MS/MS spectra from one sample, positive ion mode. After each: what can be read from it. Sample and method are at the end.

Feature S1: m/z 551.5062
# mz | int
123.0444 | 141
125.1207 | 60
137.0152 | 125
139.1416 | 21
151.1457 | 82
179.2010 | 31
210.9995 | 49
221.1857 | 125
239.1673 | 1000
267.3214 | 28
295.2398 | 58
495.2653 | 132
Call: Tentative composition C35H67O4+. This scan alone may not settle the call. Some main peaks are unassigned, so the spectrum may be mixed. RT = 16.7 min

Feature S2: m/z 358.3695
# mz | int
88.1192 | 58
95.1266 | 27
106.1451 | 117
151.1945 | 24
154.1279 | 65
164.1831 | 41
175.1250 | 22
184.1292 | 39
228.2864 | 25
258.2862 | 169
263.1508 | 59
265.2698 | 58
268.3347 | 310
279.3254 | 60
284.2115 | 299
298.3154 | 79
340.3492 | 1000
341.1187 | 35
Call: Tentative composition C22H48NO2+. RT = 16.8 min

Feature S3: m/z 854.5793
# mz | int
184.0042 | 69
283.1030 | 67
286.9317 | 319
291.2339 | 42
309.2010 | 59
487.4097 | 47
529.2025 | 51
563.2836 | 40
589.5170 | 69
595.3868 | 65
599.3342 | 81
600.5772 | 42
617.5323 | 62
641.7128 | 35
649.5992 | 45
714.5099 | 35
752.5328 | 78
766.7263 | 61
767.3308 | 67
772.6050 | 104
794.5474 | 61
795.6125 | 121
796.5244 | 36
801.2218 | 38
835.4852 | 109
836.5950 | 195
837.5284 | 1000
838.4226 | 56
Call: Tentative composition C43H85NO13P+. This scan alone may not settle the call. RT = 16.8 min

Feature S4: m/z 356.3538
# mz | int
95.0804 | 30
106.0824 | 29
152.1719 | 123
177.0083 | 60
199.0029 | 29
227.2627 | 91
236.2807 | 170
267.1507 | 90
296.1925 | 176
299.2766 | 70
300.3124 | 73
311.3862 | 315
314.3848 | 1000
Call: Tentative composition C22H46NO2+. Some main peaks are unassigned, so the spectrum may be mixed. RT = 16.8 min

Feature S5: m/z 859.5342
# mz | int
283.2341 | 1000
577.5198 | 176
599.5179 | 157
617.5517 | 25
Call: Tentative composition C43H81NaO13P+. Some main peaks are unassigned, so the spectrum may be mixed. RT = 16.8 min

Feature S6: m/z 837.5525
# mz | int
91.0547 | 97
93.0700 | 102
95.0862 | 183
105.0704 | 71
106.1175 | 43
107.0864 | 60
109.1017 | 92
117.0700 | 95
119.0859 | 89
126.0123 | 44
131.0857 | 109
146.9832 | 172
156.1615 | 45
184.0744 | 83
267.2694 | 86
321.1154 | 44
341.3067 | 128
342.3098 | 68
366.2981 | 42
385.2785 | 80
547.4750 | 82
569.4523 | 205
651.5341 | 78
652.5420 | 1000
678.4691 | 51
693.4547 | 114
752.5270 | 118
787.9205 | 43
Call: Tentative composition C46H79NO10P+. What was isolated is the M+1 isotope of that ion. RT = 16.9 min

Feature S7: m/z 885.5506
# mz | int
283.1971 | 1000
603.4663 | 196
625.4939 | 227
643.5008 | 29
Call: Tentative composition C45H83NaO13P+. This scan alone may not settle the call. Some main peaks are unassigned, so the spectrum may be mixed. RT = 17.0 min

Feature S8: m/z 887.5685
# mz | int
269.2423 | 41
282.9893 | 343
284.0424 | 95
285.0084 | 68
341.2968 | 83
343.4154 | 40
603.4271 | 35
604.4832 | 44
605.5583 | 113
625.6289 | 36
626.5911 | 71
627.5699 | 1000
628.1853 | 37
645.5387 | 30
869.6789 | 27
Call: Tentative composition C47H84O13P+. This scan alone may not settle the call. RT = 17.2 min

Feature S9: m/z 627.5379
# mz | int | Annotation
91.0548 | 221 | C7H7+
93.0704 | 159 | C7H9+
95.0861 | 420 | C7H11+
97.0654 | 48 | C6H9O+
97.1018 | 139 | C7H13+
105.0706 | 196 | C8H9+
107.0862 | 97 | C8H11+
109.1019 | 245 | C8H13+
111.1176 | 70 | C8H15+
117.0706 | 81 | C9H9+
119.0863 | 261 | C9H11+
121.1020 | 106 | C9H13+
123.1176 | 129 | C9H15+
131.0865 | 89 | C10H11+
133.1021 | 205 | C10H13+
135.1178 | 51 | C10H15+
137.1334 | 63 | C10H17+
145.1021 | 57 | C11H13+
147.1179 | 102 | C11H15+
157.1022 | 62 | C12H13+
161.1336 | 61 | C12H17+
171.1180 | 54 | C13H15+
203.1807 | 252 | C15H23+
267.2700 | 74 | C18H35O+
269.2279 | 59 | C20H29+
341.3072 | 1000 | C21H41O3+
395.3181 | 114 | C24H43O4+
627.5388 | 467 | C41H71O4+ precursor
Call: Tentative composition C41H71O4+. RT = 17.2 min

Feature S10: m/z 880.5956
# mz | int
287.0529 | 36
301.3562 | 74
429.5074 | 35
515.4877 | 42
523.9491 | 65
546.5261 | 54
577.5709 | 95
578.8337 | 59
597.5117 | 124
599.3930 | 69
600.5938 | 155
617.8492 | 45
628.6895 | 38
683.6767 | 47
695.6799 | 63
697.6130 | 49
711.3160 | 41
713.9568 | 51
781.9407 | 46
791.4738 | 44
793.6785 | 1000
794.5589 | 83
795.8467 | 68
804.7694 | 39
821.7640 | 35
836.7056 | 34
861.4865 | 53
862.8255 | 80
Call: Tentative composition C45H87NO13P+. Some main peaks are unassigned, so the spectrum may be mixed. RT = 17.3 min

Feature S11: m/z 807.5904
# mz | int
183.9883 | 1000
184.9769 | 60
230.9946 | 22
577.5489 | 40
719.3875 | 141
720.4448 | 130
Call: A weak lead: PC 34:2;O2, C42H80NO10P, [M+NH4]+. This scan alone may not settle the call. RT = 17.3 min

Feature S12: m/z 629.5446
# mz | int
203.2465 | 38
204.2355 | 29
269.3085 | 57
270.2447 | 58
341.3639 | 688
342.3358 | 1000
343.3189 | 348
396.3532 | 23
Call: Tentative composition C41H71O4+. What was isolated is the M+2 isotope of that ion. RT = 17.3 min

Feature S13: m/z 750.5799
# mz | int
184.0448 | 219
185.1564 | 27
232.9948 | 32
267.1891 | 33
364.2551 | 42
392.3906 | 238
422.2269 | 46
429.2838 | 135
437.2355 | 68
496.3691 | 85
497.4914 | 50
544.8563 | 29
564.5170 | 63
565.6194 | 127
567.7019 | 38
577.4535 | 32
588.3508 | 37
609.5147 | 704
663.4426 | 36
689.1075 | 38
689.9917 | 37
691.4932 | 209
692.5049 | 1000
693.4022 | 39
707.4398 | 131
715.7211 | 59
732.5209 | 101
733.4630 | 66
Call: Tentative formulas, best first: C42H82NNaO6P+, score 0.10. RT = 17.3 min

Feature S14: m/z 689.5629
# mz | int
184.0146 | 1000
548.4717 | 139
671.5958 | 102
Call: Tentative composition C38H78N2O6P+. RT = 17.5 min

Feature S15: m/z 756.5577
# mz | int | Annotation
184.0173 | 1000 | C7H7NO3P+
571.5630 | 75 | 
577.6685 | 21 | 
578.5689 | 147 | C41H72N+ (loss of CH7O8P)
697.4135 | 147 | 
Call: Probably PC 34:3, C42H78NO8P, as [M+H]+. RT = 17.6 min

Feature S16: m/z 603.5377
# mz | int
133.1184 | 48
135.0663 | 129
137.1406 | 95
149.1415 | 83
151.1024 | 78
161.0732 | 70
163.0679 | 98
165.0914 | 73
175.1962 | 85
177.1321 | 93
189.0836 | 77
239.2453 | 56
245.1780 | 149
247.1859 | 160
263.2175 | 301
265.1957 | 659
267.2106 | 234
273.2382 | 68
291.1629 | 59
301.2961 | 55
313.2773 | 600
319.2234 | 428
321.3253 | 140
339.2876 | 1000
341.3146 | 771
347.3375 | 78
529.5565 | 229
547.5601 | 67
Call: Tentative composition C39H71O4+. This scan alone may not settle the call. Some main peaks are unassigned, so the spectrum may be mixed. RT = 17.6 min

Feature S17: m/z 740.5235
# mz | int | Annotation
557.4697 | 248 | C31H67NaO4P+ (loss of C8H9NO4)
681.4747 | 1000 | 
682.1301 | 389 | 
Call: A weak lead: PE 34:1, C39H76NO8P, [M+Na]+. RT = 17.7 min

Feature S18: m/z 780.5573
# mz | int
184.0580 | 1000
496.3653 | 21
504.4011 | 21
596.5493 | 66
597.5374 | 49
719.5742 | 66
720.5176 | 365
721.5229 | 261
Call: Tentative composition C44H79NO8P+. This scan alone may not settle the call. RT = 17.7 min

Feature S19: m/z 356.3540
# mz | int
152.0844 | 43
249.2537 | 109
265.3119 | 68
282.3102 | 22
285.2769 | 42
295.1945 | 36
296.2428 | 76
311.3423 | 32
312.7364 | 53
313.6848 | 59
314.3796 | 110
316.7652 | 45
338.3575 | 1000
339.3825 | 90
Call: Tentative composition C22H46NO2+. Some main peaks are unassigned, so the spectrum may be mixed. RT = 17.7 min

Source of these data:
Species: Homo sapiens
Instrument: LTQ Orbitrap Velos
Preparation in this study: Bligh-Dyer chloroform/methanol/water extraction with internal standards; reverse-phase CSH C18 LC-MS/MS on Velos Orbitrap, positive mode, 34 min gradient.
Time: 48 h
Treatment: viral protein NSP9 plasmid
Material: cells
Strain: HEK293T
Title: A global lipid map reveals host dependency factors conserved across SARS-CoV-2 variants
